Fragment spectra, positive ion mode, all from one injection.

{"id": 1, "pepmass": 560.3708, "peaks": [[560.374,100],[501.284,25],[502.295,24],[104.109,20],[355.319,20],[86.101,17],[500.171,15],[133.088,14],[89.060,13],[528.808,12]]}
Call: Ion formula C27H56NNaO7P+; adduct and structure open. A better scan would help confirm this. Retention 575 s.

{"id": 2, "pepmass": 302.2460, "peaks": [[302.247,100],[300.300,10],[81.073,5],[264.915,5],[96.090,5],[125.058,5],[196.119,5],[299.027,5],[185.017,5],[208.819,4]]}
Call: Tentative composition C18H33NNaO+. This ion alone may not settle the call. Retention 583 s.

{"id": 3, "pepmass": 468.3450, "peaks": [[468.348,100,"C23H51NO6P+ (precursor)"],[425.306,86,"C21H46O6P+ loss of C2H5N"],[450.336,57,"C23H49NO5P+ loss of H2O"],[426.301,26,"C20H45NO6P+ loss of C3H6"],[124.018,23],[291.182,19],[98.983,14],[328.325,14,"C20H42NO2+"],[407.283,13],[327.330,13,"C21H43O2+"]]}
Call: Likely the lipid LPE O-18:0 (C23H50NO6P, [M+H]+). A better scan would help confirm this. Confidence 0.75. Retention 557 s.

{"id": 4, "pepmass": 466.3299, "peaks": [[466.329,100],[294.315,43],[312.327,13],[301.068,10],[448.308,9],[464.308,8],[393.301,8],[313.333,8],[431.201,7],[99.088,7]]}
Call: Tentative composition C23H49NO6P+. Retention 560 s.

{"id": 5, "pepmass": 417.3367, "peaks": [[417.336,100,"C27H45O3+ (precursor)"],[109.102,17,"C8H13+"],[109.066,15,"C7H9O+"],[145.124,11,"C8H17O2+"],[273.223,9,"C19H29O+"],[271.208,9,"C19H27O+"],[97.065,8,"C6H9O+"],[127.112,6,"C8H15O+"],[110.105,5],[81.070,5,"C6H9+"]]}
Call: Tentative composition C27H45O3+. Class: Steroids and steroid derivatives. Confidence 0.83. Retention 561 s.
Ranked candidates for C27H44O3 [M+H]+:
  20,22-Dihydroxycholest-4-en-3-one, CC(C)CCC(O)C(C)(O)C1CCC2C3CCC4=CC(=O)CCC4(C)C3CCC21C (9%)
  CC(CCCC(C)C1CCC2C3CCC4=CC(=O)CCC4(C)C3CCC12C)C(O)O (8%)
  CC(C(O)CCC(C)(C)O)C1CCC2C3CCC4=CC(=O)CCC4(C)C3CCC12C (7%)
  7alpha,26-dihydroxycholest-4-en-3-one, CC(CO)CCCC(C)C1CCC2C3C(O)CC4=CC(=O)CCC4(C)C3CCC12C (6%)
  CC(CCC(O)(O)C(C)C)C1CCC2C3CCC4=CC(=O)CCC4(C)C3CCC12C (3%)
  something else (67%)

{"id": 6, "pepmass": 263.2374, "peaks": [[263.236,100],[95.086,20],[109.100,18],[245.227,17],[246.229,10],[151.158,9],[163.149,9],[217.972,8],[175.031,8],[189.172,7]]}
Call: Tentative composition C18H31O+. Retention 580 s.

{"id": 7, "pepmass": 263.2379, "peaks": [[263.239,100,"C18H31O+ (precursor)"],[245.228,49,"C18H29+ loss of H2O"],[109.102,44,"C8H13+"],[95.085,34,"C7H11+"],[133.100,26],[123.116,19,"C9H15+"],[107.086,19,"C8H11+"],[149.134,18,"C11H17+"],[121.100,18],[163.148,17,"C12H19+"]]}
Call: Ion formula C18H31O+; adduct and structure open. A better scan would help confirm this. Confidence 0.97. Retention 579 s.

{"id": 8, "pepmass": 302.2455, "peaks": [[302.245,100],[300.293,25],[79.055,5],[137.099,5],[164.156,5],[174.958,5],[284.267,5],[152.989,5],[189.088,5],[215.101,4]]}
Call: Ion formula C18H33NNaO+; adduct and structure open. This ion alone may not settle the call. Retention 578 s.

{"id": 9, "pepmass": 510.3921, "peaks": [[510.391,100,"C26H57NO6P+ (precursor)"],[104.108,60,"C5H14NO+"],[184.072,29],[508.385,6],[105.114,5],[124.999,5],[166.063,5,"C5H13NO3P+"],[86.096,4,"C5H12N+"],[373.010,3],[508.327,3]]}
Call: Ion formula C26H57NO6P+; adduct and structure open. A better scan would help confirm this. Confidence 0.93. Retention 563 s.

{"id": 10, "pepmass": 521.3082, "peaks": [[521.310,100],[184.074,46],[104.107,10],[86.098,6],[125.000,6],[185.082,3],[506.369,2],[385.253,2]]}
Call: Fragments with one fitting formula: 104.107 C5H14NO+, 86.098 C5H12N+. Possible markers: 104.107 (choline). No confident formula. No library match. Retention 561 s.

{"id": 11, "pepmass": 510.3918, "peaks": [[510.393,100,"C26H57NO6P+ (precursor)"],[104.107,49,"C5H14NO+"],[184.074,21,"C5H15NO4P+"],[508.377,16],[125.001,7,"C2H6O4P+"],[86.097,5,"C5H12N+"],[105.111,3],[415.210,3],[97.101,2,"C7H13+"]]}
Call: Likely the lipid LPC O-18:0 (C26H56NO6P, [M+H]+). Confidence 0.73. Retention 564 s.

{"id": 12, "pepmass": 559.5205, "peaks": [[280.265,100,"C18H34NO+"],[263.239,43,"C18H31O+"],[281.267,19],[161.136,12],[264.246,12],[245.226,11],[184.170,9,"C11H22NO+"],[142.125,9,"C8H16NO+"],[81.071,8,"C6H9+"],[153.132,7]]}
Call: A weak lead: FA 18:2 amide, C18H33NO, [2M+H]+. This ion alone may not settle the call. Confidence 0.65. Retention 578 s.

{"id": 13, "pepmass": 510.3922, "peaks": [[510.393,100,"C26H57NO6P+ (precursor)"],[104.109,44,"C5H14NO+"],[508.373,26],[184.075,24,"C5H15NO4P+"],[86.098,5,"C5H12N+"],[212.098,3],[347.187,3],[312.171,3],[341.926,3],[490.316,3]]}
Call: A weak lead: LPC O-18:0, C26H56NO6P, [M+H]+. Confidence 0.56. Retention 566 s.

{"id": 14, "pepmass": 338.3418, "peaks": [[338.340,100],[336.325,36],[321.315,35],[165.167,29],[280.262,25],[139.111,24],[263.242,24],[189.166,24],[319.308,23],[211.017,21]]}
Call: Precursor loses NH3 to 321.315. No confident formula. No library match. Retention 581 s.

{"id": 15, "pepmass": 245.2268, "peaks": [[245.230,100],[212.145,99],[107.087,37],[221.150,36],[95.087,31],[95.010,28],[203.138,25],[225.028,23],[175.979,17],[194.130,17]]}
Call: Ion formula C18H29+; adduct and structure open. A better scan would help confirm this. Much of the strong signal is not assigned to this ion. Retention 577 s.

{"id": 16, "pepmass": 254.2484, "peaks": [[254.248,100,"C16H32NO+ (precursor)"],[237.222,18,"C16H29O+ loss of NH3"],[219.213,18,"C16H27+ loss of H2O + NH3"],[83.086,9,"C6H11+"],[135.117,7,"C10H15+"],[149.133,5],[81.070,5,"C6H9+"],[97.102,5,"C7H13+"],[156.139,4,"C9H18NO+ loss of C7H14"],[114.093,4,"C6H12NO+"]]}
Call: A weak lead: FA 16:1 amide, C16H31NO, [M+H]+. Confidence 0.56. Retention 558 s.

{"id": 17, "pepmass": 808.5725, "peaks": [[184.074,100,"C5H15NO4P+"],[808.574,15],[185.078,9]]}
Call: [M+H]+ of C42H82NO11P; a weak lead is CCCCCCCCCCCCCCCC(=O)OCC(COP(=O)([O-])OCC[N+](C)(C)C)OC(=O)CCCCCCCC1OOC(CCCCCCCC)O1 or something close to it. A better scan would help confirm this. Confidence 0.51. Retention 584 s.

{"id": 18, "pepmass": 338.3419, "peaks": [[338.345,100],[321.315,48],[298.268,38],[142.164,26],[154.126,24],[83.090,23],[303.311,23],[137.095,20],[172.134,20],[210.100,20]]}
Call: Tentative composition C22H44NO+. Much of the strong signal is not assigned to this ion. Retention 572 s.

{"id": 19, "pepmass": 280.2640, "peaks": [[280.263,100,"C18H34NO+ (precursor)"],[263.240,66,"C18H31O+ loss of NH3"],[245.229,62,"C18H29+ loss of H2O + NH3"],[81.071,42,"C6H9+"],[95.088,27],[97.101,27,"C7H13+"],[128.110,17],[121.103,17,"C9H13+"],[147.120,17],[83.087,15,"C6H11+"]]}
Call: A weak lead: FA 18:2 amide, C18H33NO, [M+H]+. Confidence 0.56. Retention 575 s.

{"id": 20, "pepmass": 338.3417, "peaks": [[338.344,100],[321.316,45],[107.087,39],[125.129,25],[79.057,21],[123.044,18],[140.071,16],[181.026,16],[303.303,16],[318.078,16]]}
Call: Tentative composition C22H44NO+. Much of the strong signal is not assigned to this ion. Retention 556 s.

{"id": 21, "pepmass": 417.3368, "peaks": [[417.336,100,"C27H45O3+ (precursor)"],[109.102,12,"C8H13+"],[97.066,7,"C6H9O+"],[271.207,6,"C19H27O+"],[399.318,6],[273.222,6,"C19H29O+"],[145.121,5],[109.066,5,"C7H9O+"],[127.111,5,"C8H15O+"],[81.072,3,"C6H9+"]]}
Call: Tentative composition C27H45O3+. Confidence 0.80. Retention 563 s.
Ranked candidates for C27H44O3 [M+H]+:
  7alpha,26-dihydroxycholest-4-en-3-one, CC(CO)CCCC(C)C1CCC2C3C(O)CC4=CC(=O)CCC4(C)C3CCC12C (14%)
  7alpha,25-dihydroxy-4-cholesten-3-one, CC(CCCC(C)(C)O)C1CCC2C3C(O)CC4=CC(=O)CCC4(C)C3CCC12C (9%)
  20,22-Dihydroxycholest-4-en-3-one, CC(C)CCC(O)C(C)(O)C1CCC2C3CCC4=CC(=O)CCC4(C)C3CCC21C (6%)
  something else (71%)

{"id": 22, "pepmass": 280.2640, "peaks": [[280.264,100,"C18H34NO+ (precursor)"],[263.238,77,"C18H31O+ loss of NH3"],[245.225,33],[95.086,25,"C7H11+"],[109.101,21,"C8H13+"],[81.071,20,"C6H9+"],[97.103,20,"C7H13+"],[123.118,17,"C9H15+"],[264.242,15],[83.087,14,"C6H11+"]]}
Call: Likely the lipid FA 18:2 amide (C18H33NO, [M+H]+). Confidence 0.71. Retention 576 s.

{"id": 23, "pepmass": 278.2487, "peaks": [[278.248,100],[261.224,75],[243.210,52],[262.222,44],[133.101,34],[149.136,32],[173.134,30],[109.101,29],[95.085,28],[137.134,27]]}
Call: Tentative composition C18H32NO+. Retention 558 s.

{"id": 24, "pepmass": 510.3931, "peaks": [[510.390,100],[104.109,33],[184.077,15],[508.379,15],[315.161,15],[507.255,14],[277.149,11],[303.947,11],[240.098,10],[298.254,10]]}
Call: Tentative composition C26H57NO6P+. Retention 567 s.

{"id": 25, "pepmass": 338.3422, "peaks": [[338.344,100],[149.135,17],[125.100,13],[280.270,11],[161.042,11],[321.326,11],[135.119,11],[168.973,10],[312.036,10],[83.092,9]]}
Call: Tentative composition C22H44NO+. A better scan would help confirm this. Retention 574 s.

{"id": 26, "pepmass": 567.2978, "peaks": [[567.296,100,"C34H39N4O4+ (precursor)"],[421.238,19],[565.333,14],[479.244,9,"C30H31N4O2+ loss of C4H8O2"],[494.268,5,"C33H36NO3+ loss of CH3N3O"],[422.241,4],[480.251,4],[406.213,3,"C24H28N3O3+"],[407.220,3,"C26H31O4+"],[391.194,3]]}
Call: C34H39N4O4+; most likely C34H38N4O4 as [M+H]+. No structure assigned. Class: Tetrapyrroles and derivatives. A better scan would help confirm this. Confidence 0.81. Retention 568 s.

{"id": 27, "pepmass": 254.2488, "peaks": [[254.249,100,"C16H32NO+ (precursor)"],[237.222,17,"C16H29O+ loss of NH3"],[219.211,15,"C16H27+ loss of H2O + NH3"],[83.087,13,"C6H11+"],[97.101,8,"C7H13+"],[123.118,8,"C9H15+"],[142.124,6,"C8H16NO+"],[100.077,6,"C5H10NO+"],[135.117,6,"C10H15+"],[125.097,6,"C8H13O+"]]}
Call: C16H32NO+; most likely C16H31NO as [M+H]+. No structure assigned. Class: Fatty Acyls. Confidence 0.86. Retention 561 s.

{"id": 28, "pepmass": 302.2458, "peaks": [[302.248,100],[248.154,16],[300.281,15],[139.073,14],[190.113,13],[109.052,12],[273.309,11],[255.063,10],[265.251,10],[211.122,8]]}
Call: Tentative composition C18H33NNaO+. This ion alone may not settle the call. Retention 582 s.

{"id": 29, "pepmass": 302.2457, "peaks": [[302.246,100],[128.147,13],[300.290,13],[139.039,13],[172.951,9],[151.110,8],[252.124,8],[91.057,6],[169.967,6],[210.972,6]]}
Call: Ion formula C18H33NNaO+; adduct and structure open. This ion alone may not settle the call. Retention 579 s.

{"id": 30, "pepmass": 559.5201, "peaks": [[280.264,100,"C18H34NO+"],[263.237,36,"C18H31O+"],[135.118,21,"C10H15+"],[281.273,15],[81.072,11,"C6H9+"],[245.227,10,"C18H29+"],[198.183,10],[355.205,9],[175.152,9],[133.088,8]]}
Call: A weak lead: FA 18:2 amide, C18H33NO, [2M+H]+. This ion alone may not settle the call. Confidence 0.65. Retention 583 s.

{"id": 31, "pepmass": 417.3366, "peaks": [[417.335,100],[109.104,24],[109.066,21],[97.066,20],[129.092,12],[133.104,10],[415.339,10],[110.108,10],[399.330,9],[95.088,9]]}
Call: Tentative composition C27H45O3+. Retention 565 s.

{"id": 32, "pepmass": 254.2485, "peaks": [[254.248,100,"C16H32NO+ (precursor)"],[237.222,20,"C16H29O+ loss of NH3"],[219.212,19,"C16H27+ loss of H2O + NH3"],[83.087,11,"C6H11+"],[97.103,8,"C7H13+"],[114.093,8,"C6H12NO+"],[149.134,7],[220.214,5],[121.101,5,"C9H13+"],[81.071,5,"C6H9+"]]}
Call: C16H32NO+; most likely C16H31NO as [M+H]+. No structure assigned. Confidence 0.88. Retention 559 s.

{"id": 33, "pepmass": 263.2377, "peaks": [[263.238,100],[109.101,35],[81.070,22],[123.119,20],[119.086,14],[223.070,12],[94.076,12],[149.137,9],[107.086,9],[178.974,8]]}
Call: Ion formula C18H31O+; adduct and structure open. Retention 577 s.

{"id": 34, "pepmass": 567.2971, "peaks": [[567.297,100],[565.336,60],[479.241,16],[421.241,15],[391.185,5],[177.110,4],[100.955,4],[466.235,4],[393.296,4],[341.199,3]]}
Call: Ion formula C34H39N4O4+; adduct and structure open. A better scan would help confirm this. Retention 569 s.

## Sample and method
Organism or sample type: Mus musculus
Mass spectrometer: maXis 4G
Study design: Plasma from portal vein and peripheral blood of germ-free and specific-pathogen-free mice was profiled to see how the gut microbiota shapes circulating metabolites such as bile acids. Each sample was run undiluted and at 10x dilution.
Preparation in this study: Plasma extracted with 100% methanol, lyophilized, resuspended in 50:50 methanol:water; undiluted and 10x dilution injected; LC-MS/MS on maXis 4G qTOF.
Extract: methanol
Setting: germ-free
Dose: undiluted
Material: peripheral blood plasma
Title: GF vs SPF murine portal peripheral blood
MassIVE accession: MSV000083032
